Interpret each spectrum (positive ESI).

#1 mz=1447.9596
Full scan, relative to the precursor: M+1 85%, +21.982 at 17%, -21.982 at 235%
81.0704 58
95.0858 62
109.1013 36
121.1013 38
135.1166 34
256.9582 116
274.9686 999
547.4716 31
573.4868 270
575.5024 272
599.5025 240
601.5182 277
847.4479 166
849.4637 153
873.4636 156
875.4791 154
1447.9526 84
Best ion formula, uncertain: C79H142NaO17P2+. Much of the strong signal is not assigned to this ion. Eluted at 16.2 min. CE 25.

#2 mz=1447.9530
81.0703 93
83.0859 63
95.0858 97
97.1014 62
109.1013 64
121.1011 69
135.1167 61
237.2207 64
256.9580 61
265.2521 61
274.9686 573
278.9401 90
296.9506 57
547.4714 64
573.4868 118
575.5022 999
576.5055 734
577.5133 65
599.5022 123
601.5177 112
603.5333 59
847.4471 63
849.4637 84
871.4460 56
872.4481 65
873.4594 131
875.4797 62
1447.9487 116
Best ion formula, uncertain: C79H142NaO17P2+. Another ion of the same compound would help confirm this. Much of the strong signal is not assigned to this ion. The spectrum may be mixed. Eluted at 16.3 min. CE 25.

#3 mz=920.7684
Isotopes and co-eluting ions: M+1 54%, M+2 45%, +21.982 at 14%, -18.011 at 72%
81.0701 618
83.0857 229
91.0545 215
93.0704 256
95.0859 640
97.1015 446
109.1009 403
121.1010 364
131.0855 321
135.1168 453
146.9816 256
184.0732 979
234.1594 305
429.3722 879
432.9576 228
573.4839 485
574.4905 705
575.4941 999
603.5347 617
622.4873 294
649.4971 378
Fragments with one fitting formula: 135.1168 C10H15+, 131.0855 C10H11+, 121.1010 C9H13+, 109.1009 C8H13+, 97.1015 C7H13+, 95.0859 C7H11+, 93.0704 C7H9+, 91.0545 C7H7+, 83.0857 C6H11+, 81.0701 C6H9+. Often a marker: 91.0545 (benzyl or tropylium); isomers are possible. Eluted at 16.3 min. CE 25.

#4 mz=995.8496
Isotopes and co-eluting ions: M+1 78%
86.0968 41 C5H12N+
184.0729 999 C5H15NO4P+
Best ion formula, uncertain: C59H116N2O7P+. Eluted at 16.2 min. CE 25.

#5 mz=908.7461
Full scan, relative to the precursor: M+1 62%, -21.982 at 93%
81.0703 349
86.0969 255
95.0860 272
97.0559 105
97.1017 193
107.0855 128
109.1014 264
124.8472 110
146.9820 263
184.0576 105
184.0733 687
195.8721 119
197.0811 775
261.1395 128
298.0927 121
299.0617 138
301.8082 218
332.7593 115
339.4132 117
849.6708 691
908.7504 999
Fragments with one fitting formula: 109.1014 C8H13+, 107.0855 C8H11+, 97.1017 C7H13+, 95.0860 C7H11+, 86.0969 C5H12N+, 81.0703 C6H9+. Eluted at 16.2 min. CE 25.

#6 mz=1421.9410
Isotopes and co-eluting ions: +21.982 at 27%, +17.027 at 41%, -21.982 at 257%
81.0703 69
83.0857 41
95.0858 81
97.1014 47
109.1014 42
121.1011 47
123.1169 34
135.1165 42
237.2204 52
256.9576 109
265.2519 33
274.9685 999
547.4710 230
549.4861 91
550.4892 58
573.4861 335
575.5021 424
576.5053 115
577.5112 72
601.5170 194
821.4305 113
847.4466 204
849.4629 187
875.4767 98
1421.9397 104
Best ion formula, uncertain: C77H140NaO17P2+. Another ion of the same compound would help confirm this. Much of the strong signal is not assigned to this ion. Eluted at 16.3 min. CE 25.

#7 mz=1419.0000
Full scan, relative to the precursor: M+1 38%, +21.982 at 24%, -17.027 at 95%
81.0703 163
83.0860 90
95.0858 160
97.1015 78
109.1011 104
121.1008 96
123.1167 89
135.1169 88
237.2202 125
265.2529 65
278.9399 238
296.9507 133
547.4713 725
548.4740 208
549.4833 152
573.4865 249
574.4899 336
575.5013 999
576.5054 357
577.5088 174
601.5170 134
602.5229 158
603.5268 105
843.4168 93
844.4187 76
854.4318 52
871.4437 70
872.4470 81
Composition C77H146NO17P2+; not identified further. A better scan would help confirm this. Much of the strong signal is not assigned to this ion. Eluted at 16.2 min. CE 25.

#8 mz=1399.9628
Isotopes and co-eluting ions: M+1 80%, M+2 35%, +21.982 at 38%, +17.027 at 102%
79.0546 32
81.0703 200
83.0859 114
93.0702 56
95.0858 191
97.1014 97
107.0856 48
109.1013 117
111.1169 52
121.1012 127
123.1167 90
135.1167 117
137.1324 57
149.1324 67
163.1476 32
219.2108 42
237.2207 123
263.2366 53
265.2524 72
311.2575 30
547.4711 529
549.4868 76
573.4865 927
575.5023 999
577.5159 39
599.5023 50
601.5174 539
Best ion formula, uncertain: C77H141O17P2+. Much of the strong signal is not assigned to this ion. Eluted at 16.2 min. CE 25.

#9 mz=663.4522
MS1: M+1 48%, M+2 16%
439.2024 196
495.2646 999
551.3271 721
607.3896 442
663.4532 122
Tentatively Tris(2,4-di-tert-butylphenyl)phosphate, CC(C)(C)c1ccc(OP(=O)(Oc2ccc(C(C)(C)C)cc2C(C)(C)C)Oc2ccc(C(C)(C)C)cc2C(C)(C)C)c(C(C)(C)C)c1 (C42H63O4P, [M+H]+). Eluted at 16.3 min. CE 25.

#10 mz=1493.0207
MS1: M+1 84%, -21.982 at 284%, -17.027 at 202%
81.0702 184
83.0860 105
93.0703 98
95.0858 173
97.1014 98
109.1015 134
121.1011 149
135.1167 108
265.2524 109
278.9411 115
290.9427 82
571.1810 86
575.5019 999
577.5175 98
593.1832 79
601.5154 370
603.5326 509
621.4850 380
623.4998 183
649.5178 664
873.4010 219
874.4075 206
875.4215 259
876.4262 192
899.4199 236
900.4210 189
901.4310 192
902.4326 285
Best ion formula, uncertain: C83H148NO17P2+. Another ion of the same compound would help confirm this. Much of the strong signal is not assigned to this ion. Eluted at 16.2 min. CE 25.

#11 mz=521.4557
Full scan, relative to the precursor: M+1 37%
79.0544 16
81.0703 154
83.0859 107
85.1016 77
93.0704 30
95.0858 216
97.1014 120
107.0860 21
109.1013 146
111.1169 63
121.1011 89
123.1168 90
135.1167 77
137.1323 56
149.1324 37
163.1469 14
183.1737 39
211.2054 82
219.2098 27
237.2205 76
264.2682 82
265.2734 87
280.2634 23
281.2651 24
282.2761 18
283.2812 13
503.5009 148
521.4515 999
Fragments with one fitting formula: 149.1324 C11H17+, 137.1323 C10H17+, 135.1167 C10H15+, 123.1168 C9H15+, 121.1011 C9H13+, 111.1169 C8H15+, 109.1013 C8H13+, 107.0860 C8H11+, 97.1014 C7H13+, 95.0858 C7H11+, 93.0704 C7H9+, 85.1016 C6H13+, 83.0859 C6H11+, 81.0703 C6H9+, 79.0544 C6H7+. Eluted at 16.3 min. CE 25.

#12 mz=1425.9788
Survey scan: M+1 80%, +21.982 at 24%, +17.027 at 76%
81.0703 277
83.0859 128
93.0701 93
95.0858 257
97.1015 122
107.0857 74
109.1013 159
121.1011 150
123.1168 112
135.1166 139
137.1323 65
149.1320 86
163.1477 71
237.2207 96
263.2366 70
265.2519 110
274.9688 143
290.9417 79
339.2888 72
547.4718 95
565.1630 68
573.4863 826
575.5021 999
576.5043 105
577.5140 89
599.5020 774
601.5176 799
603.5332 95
Composition C79H143O17P2+; not identified further. Much of the strong signal is not assigned to this ion. Eluted at 16.3 min. CE 25.

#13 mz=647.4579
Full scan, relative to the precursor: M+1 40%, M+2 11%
79.0544 12 C6H7+
81.0704 22 C6H9+
91.0544 13 C7H7+
93.0703 15 C7H9+
95.0857 19 C7H11+
105.0697 11 C8H9+
107.0852 10 C8H11+
109.1011 11 C8H13+
117.0698 6 C9H9+
119.0851 12 C9H11+
121.1008 9 C9H13+
123.1166 8 C9H15+
131.0849 11 C10H11+
133.1008 8 C10H13+
135.1164 7 C10H15+
147.1165 18 C11H15+
161.1323 6 C12H17+
189.1631 11 C14H21+
264.2676 12
265.2734 6
291.1133 9
301.8548 6
347.1769 39 C20H28O3P+
385.2289 12
403.2412 8 C24H36O3P+
441.2907 91
591.3925 27
647.4565 999 C42H64O3P+ precursor
C42H64O3P+; most likely C42H63O3P as [M+H]+. No structure assigned. Class: Benzene and substituted derivatives. Eluted at 16.2 min. CE 25.
Possible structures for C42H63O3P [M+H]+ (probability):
  0.19 Irgafos 168, CC(C)(C)c1ccc(OP(Oc2ccc(C(C)(C)C)cc2C(C)(C)C)Oc2ccc(C(C)(C)C)cc2C(C)(C)C)c(C(C)(C)C)c1
  0.03 tris(3,5-ditert-butylphenyl) phosphite, CC(C)(C)c1cc(OP(Oc2cc(C(C)(C)C)cc(C(C)(C)C)c2)Oc2cc(C(C)(C)C)cc(C(C)(C)C)c2)cc(C(C)(C)C)c1
  0.78 not listed

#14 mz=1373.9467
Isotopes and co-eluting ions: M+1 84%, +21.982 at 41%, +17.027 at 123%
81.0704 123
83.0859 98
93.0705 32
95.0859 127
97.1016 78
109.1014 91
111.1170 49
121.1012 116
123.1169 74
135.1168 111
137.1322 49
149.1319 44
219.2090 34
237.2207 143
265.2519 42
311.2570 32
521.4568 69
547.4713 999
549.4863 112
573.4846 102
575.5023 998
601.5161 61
Composition C75H139O17P2+; not identified further. Much of the strong signal is not assigned to this ion. Eluted at 16.2 min. CE 25.

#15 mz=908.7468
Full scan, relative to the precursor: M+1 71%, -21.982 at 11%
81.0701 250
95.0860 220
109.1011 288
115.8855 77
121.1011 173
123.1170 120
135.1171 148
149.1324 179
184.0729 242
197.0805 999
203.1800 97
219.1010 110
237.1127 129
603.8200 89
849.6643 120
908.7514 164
Fragments with one fitting formula: 149.1324 C11H17+, 135.1171 C10H15+, 123.1170 C9H15+, 121.1011 C9H13+, 109.1011 C8H13+, 95.0860 C7H11+, 81.0701 C6H9+. Eluted at 16.3 min. CE 25.

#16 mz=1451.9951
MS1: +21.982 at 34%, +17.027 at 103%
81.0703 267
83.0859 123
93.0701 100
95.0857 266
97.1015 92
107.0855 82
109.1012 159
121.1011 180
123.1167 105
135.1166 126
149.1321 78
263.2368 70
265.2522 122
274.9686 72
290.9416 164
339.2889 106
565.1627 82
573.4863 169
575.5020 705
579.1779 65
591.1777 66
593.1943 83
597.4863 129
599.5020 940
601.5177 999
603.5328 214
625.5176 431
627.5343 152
Best ion formula, uncertain: C81H145O17P2+. Another ion of the same compound would help confirm this. Much of the strong signal is not assigned to this ion. Eluted at 16.3 min. CE 25.

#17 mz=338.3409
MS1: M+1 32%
81.0703 82 C6H9+
83.0859 140 C6H11+
85.1014 49 C6H13+
95.0858 118 C7H11+
97.0649 28 C6H9O+
97.1014 156 C7H13+
100.0757 48 C5H10NO+
107.0855 29 C8H11+
109.1013 89 C8H13+
111.0809 37 C7H11O+
111.1168 101 C8H15+
114.0916 66 C6H12NO+
121.1012 75 C9H13+
123.1165 58 C9H15+
125.0955 34 C8H13O+
125.1326 46 C9H17+
128.1066 53 C7H14NO+
135.1165 99 C10H15+
137.1320 32 C10H17+
139.1115 38 C9H15O+
142.1221 32 C8H16NO+
149.1324 80 C11H17+
156.1378 29 C9H18NO+
163.1481 47 C12H19+
177.1638 39 C13H21+
303.3036 172
321.3143 216
338.3409 999 C22H44NO+ precursor
Composition C22H44NO+; not identified further. Eluted at 16.3 min. CE 25.

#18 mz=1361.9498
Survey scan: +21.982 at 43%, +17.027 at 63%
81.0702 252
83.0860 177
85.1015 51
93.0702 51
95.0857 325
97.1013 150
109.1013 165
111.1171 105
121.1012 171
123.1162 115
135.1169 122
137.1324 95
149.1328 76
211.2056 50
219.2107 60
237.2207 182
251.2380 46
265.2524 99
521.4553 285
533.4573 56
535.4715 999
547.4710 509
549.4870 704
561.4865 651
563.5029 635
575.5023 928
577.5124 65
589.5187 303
Fragments with one fitting formula: 149.1328 C11H17+, 137.1324 C10H17+, 135.1169 C10H15+, 121.1012 C9H13+, 111.1171 C8H15+, 109.1013 C8H13+, 97.1013 C7H13+, 95.0857 C7H11+, 93.0702 C7H9+, 85.1015 C6H13+, 83.0860 C6H11+, 81.0702 C6H9+. Eluted at 16.2 min. CE 25.

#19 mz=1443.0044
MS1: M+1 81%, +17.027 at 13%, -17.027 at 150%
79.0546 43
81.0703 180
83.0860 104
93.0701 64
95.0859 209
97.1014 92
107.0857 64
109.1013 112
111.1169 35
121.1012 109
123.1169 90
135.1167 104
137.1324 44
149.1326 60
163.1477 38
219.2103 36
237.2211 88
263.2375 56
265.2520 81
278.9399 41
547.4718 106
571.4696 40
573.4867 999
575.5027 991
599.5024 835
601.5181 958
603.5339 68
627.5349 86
Composition C79H146NO17P2+; not identified further. Much of the strong signal is not assigned to this ion. Eluted at 16.2 min. CE 25.

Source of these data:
Source: Homo sapiens
Mass spectrometer: ABI Sciex 6600 TripleTOF
Study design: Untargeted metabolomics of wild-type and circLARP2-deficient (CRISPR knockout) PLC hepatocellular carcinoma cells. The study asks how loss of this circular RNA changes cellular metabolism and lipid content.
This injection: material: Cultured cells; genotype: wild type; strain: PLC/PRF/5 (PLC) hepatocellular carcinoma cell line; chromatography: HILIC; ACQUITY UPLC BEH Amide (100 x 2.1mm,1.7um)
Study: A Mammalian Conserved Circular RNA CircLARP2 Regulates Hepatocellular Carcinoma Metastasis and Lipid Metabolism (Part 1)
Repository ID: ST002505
